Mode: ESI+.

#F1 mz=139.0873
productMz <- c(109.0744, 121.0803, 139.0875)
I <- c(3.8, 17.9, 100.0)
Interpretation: Ion formula C7H11N2O+; adduct and structure open. This scan alone may not settle the call. Retention 355 s.

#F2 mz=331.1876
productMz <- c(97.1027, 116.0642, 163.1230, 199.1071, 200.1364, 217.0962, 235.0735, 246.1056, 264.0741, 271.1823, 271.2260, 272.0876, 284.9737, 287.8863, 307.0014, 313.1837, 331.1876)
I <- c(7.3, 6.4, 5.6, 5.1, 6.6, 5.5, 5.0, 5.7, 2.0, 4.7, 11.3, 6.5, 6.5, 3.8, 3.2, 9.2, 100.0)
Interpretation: Ion formula C18H28NaO4+; adduct and structure open. Another ion of the same compound would help confirm this. Retention 356 s.

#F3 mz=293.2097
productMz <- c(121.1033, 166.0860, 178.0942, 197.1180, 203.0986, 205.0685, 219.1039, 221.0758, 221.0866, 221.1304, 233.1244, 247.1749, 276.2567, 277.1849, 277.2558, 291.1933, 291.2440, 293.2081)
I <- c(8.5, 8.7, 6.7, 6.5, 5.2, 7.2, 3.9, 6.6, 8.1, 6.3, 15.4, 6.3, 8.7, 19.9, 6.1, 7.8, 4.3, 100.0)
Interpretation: Tentative composition C18H29O3+. This scan alone may not settle the call. Retention 358 s.

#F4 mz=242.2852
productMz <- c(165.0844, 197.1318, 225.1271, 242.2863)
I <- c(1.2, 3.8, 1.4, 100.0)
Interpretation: Tentative composition C16H36N+. Retention 363 s.

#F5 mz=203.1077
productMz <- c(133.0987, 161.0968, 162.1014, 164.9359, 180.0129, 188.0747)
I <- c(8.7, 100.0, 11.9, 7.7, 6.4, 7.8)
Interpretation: C13H15O2+; most likely C13H16O3 as [M+H-H2O]+. No structure assigned. This scan alone may not settle the call. Retention 365 s.
Assigned peaks: 161.0968: C11H13O+ loss of C2H2O
Possible structures for C13H14O2 [M+H]+ (probability): CC(=O)c1ccc2c(c1)C=CC(C)(C)O2, p=17% | octadecanoyl-[ACP], C=C(C)C1Cc2cc(C(C)=O)ccc2O1, p=4% | none of these, p=79%

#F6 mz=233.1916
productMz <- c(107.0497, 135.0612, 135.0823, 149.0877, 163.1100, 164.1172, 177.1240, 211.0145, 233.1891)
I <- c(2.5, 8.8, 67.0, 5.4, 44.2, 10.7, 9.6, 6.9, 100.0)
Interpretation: Ion formula C16H25O+; adduct and structure open. This scan alone may not settle the call. Retention 369 s.

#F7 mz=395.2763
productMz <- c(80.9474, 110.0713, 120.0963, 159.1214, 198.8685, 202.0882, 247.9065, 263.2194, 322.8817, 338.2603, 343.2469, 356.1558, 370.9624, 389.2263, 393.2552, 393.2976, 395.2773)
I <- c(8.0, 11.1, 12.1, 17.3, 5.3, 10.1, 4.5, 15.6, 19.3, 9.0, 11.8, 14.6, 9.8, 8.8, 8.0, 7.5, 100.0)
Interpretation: Tentative composition C21H40NaO5+. Another ion of the same compound would help confirm this. Retention 370 s.

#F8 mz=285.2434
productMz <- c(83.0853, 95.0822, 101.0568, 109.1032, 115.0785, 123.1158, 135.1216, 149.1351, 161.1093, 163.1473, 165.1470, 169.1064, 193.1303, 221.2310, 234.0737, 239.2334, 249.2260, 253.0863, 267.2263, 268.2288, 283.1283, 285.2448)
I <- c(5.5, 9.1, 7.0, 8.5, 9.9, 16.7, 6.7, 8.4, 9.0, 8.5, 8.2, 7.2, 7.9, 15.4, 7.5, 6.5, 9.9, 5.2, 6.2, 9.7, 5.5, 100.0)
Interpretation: Tentative composition C17H33O3+. This scan alone may not settle the call. Retention 370 s.

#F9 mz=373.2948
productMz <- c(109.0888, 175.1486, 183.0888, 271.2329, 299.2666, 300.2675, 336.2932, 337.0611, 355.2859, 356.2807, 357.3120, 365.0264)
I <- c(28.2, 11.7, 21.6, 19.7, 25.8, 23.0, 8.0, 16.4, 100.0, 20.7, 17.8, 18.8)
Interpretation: Tentative composition C21H41O5+. This scan alone may not settle the call. Retention 371 s.

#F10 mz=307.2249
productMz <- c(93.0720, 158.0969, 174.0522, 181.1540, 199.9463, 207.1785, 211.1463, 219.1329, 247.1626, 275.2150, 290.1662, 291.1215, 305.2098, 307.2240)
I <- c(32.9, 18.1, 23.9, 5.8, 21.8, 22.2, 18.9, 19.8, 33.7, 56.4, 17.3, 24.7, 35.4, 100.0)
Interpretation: Tentative composition C17H32NaO3+. Another ion of the same compound would help confirm this. Much of the strong signal is not assigned to this ion. Retention 372 s.

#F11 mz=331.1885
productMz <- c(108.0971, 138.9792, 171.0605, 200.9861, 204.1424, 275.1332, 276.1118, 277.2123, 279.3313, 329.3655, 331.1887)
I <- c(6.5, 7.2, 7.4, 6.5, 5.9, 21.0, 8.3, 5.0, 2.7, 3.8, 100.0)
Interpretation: Tentative composition C20H27O4+. This scan alone may not settle the call. Retention 376 s.

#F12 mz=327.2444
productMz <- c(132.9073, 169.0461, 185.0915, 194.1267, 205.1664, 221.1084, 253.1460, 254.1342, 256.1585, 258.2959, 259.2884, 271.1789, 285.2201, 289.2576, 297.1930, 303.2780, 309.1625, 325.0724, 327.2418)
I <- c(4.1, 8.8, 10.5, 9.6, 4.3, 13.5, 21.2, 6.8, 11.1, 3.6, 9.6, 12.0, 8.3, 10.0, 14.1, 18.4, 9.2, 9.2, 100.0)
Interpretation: Tentative composition C21H31N2O+. This scan alone may not settle the call. Retention 376 s.

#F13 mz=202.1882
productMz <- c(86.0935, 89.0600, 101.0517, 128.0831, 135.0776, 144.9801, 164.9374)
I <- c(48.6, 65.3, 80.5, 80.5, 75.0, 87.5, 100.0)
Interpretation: Tentative composition C12H25O2+. What was isolated is the M+1 isotope of that ion. Retention 378 s.

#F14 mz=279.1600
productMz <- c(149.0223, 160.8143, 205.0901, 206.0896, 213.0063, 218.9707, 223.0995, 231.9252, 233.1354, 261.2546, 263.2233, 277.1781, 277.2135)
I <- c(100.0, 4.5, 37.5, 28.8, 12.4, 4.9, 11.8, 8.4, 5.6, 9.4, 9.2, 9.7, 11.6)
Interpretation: Tentative composition C16H23O4+. This scan alone may not settle the call. Retention 379 s.

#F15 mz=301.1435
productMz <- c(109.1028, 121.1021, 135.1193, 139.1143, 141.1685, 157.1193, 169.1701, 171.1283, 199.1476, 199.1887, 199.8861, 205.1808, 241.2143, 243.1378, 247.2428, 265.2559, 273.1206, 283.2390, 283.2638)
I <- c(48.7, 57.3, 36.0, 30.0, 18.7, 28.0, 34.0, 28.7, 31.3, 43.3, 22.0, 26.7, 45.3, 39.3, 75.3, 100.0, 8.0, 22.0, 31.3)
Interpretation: Tentative composition C16H22NaO4+. This scan alone may not settle the call. Much of the strong signal is not assigned to this ion. Retention 381 s.

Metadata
Organism or sample type: Staphylococcus capitis
MS platform: maXis
Setting: healthy human skin isolate
Material: bacterial culture supernatant extract
Medium: Tryptic Soy Broth
Extract: methanol
Dataset: Staphylococcus healthy skin isolates
